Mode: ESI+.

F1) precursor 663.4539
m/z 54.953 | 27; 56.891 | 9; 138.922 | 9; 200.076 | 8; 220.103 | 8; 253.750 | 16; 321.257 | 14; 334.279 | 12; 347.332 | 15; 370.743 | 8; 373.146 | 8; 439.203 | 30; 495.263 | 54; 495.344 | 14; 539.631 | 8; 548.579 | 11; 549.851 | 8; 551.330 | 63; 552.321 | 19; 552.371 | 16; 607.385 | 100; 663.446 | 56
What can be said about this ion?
Tentatively Tris(2,4-di-tert-butylphenyl)phosphate, CC(C)(C)c1ccc(OP(=O)(Oc2ccc(C(C)(C)C)cc2C(C)(C)C)Oc2ccc(C(C)(C)C)cc2C(C)(C)C)c(C(C)(C)C)c1 or a related isomer (C42H63O4P, [M+H]+). Class: Organic phosphoric acids and derivatives. Confidence 0.65. Eluted at 7.9 min.
Chance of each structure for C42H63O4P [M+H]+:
- Tris(2,4-di-tert-butylphenyl)phosphate, CC(C)(C)c1ccc(OP(=O)(Oc2ccc(C(C)(C)C)cc2C(C)(C)C)Oc2ccc(C(C)(C)C)cc2C(C)(C)C)c(C(C)(C)C)c1: 0.43
- other: 0.57
Assigned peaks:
- m/z 347.332 C24H43O+
- m/z 439.203 C26H32O4P+
- m/z 495.263 C30H40O4P+
- m/z 551.330 C34H48O4P+
- m/z 607.385 C38H56O4P+
- m/z 663.446 C42H64O4P+ precursor

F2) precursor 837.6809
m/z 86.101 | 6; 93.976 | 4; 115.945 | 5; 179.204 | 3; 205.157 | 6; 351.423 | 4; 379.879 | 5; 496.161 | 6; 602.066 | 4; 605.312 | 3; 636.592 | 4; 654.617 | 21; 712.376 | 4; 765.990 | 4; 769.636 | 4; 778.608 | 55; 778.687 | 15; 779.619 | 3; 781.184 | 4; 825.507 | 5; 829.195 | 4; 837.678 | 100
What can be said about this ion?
Likely formula C47H95N2O6P ([M+Na]+, ion C47H95N2NaO6P+). Class: Sphingolipids. Confidence 0.75. Eluted at 7.7 min.
Assigned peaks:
- m/z 778.608 C44H86NNaO6P+
- m/z 837.678 C47H95N2NaO6P+ precursor

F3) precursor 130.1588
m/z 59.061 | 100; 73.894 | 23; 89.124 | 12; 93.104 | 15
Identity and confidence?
Ion formula C8H20N+; adduct and structure open. Much of the strong signal is not assigned to this ion. Eluted at 8.0 min.

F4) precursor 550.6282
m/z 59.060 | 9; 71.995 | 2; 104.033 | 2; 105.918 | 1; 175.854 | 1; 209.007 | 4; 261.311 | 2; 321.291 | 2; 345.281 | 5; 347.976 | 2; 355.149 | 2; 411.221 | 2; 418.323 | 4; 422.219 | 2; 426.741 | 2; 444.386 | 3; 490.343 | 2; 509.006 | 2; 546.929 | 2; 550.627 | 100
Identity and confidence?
Low-mass fragments fit 104.033 C3H6NO3+, 59.060 C2H7N2+. No formula scored well. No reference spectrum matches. Eluted at 8.5 min.

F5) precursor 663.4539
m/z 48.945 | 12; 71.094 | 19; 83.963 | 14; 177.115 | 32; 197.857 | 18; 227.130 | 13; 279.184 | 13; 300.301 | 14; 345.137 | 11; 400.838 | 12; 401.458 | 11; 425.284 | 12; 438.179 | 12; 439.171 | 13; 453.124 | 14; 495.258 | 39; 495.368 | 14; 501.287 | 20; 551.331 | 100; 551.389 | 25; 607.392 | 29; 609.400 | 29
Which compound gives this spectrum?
Likely formula C42H63O4P ([M+H]+, ion C42H64O4P+). Eluted at 8.5 min.

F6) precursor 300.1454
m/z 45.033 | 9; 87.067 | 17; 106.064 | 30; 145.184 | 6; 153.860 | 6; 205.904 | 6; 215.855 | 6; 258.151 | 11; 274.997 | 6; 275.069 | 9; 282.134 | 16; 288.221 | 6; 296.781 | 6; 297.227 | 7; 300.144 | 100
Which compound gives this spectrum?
Neutral losses: H2O to 282.134. Low-mass fragments fit 45.033 C2H5O+. Ranked ion formulas (unconfirmed): C14H23ClN3O2+ (score 0.38, explains 39%); C14H22NO6+ (score 0.32, explains 39%). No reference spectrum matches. Eluted at 8.4 min.

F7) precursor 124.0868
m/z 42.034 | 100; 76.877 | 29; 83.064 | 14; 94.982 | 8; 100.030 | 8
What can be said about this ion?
Likely 3,3'-Iminobispropanenitrile, N#CCCNCCC#N (C6H9N3, [M+H]+). Confidence 0.90. Eluted at 8.3 min.
Chance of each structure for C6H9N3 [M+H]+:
- 3,3'-Iminobispropanenitrile, N#CCCNCCC#N: 0.90
- 2,5-dimethylpyrimidin-4-amine, Cc1ncc(C)c(N)n1: 0.04
- other: 0.06
Assigned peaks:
- m/z 42.034 C2H4N+

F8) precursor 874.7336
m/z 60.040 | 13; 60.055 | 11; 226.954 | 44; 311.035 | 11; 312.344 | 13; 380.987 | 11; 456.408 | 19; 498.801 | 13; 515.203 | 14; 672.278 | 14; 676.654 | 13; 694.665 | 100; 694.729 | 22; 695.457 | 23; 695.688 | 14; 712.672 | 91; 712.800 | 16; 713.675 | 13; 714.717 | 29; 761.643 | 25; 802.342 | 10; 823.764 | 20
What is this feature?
Likely formula C50H99NO10 ([M+H]+, ion C50H100NO10+). Eluted at 8.0 min.

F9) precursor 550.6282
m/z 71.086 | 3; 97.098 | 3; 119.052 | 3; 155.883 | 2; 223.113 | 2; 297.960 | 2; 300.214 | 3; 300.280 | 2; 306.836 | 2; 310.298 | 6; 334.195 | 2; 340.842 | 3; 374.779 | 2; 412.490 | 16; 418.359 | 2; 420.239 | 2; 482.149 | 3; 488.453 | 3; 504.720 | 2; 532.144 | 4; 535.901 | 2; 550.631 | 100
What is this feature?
Tentative composition C38H80N+. Eluted at 7.7 min.

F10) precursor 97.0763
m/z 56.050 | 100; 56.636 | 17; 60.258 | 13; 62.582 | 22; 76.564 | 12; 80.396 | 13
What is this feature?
Ion formula C5H9N2+; adduct and structure open. This scan alone may not settle the call. Confidence 0.97. Eluted at 8.0 min.
Assigned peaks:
- m/z 56.050 C3H6N+

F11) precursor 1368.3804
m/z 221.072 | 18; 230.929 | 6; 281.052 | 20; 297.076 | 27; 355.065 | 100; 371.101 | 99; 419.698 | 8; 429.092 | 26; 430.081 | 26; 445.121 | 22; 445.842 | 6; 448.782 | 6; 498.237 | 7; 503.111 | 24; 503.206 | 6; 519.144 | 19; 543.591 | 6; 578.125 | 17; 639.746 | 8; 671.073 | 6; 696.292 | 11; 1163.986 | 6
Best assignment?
Likely siloxane background ion. This scan alone may not settle the call. Confidence 0.93. Eluted at 8.1 min.

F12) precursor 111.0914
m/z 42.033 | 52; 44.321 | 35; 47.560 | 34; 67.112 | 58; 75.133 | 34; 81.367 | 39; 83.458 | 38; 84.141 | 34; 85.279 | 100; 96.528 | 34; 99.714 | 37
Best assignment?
Tentative composition C6H11N2+. This scan alone may not settle the call. Much of the strong signal is not assigned to this ion. Eluted at 8.1 min.

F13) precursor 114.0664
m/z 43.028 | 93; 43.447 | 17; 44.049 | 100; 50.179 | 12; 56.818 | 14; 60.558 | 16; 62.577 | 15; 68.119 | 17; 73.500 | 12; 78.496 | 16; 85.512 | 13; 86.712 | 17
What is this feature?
Likely formula C4H7N3O ([M+H]+, ion C4H8N3O+). This scan alone may not settle the call. Confidence 0.81. Eluted at 8.4 min.
Chance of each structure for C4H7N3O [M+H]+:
- Creatinine, CN1CC(=O)NC1=N: 0.43
- other: 0.57
Assigned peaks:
- m/z 44.049 C2H6N+

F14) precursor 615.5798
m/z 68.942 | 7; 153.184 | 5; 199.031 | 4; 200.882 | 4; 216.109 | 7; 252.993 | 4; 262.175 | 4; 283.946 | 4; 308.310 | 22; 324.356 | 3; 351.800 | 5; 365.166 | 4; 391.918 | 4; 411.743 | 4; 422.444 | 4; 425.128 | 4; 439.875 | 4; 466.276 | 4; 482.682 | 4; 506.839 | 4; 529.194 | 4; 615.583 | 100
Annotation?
Tentative composition C38H76N2NaO2+. This ion alone may not settle the call. Eluted at 8.4 min.

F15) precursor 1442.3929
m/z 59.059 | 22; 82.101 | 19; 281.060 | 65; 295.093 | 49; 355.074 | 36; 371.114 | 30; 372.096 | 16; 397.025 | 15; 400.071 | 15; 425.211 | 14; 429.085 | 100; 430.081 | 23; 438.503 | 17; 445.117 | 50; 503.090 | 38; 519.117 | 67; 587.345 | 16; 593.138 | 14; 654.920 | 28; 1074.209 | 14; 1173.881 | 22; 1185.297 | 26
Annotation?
Likely siloxane background ion. This scan alone may not settle the call. Confidence 0.93. Eluted at 8.5 min.

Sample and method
Preparation in this study: Urine frozen at -80 C; analysed by Q-TOF LC-MS/MS in positive mode; pooled group samples injected at two volumes.
Run type: pooled QC
Method: Q-TOF LC-MS/MS positive mode
Study: Metabolomics Workbench ST000329 - GNPS - Minimal change disease and focal segmental sclerosis in urine
Tags: Metabolomics Workbench, ST000329, Metabolomics
MassIVE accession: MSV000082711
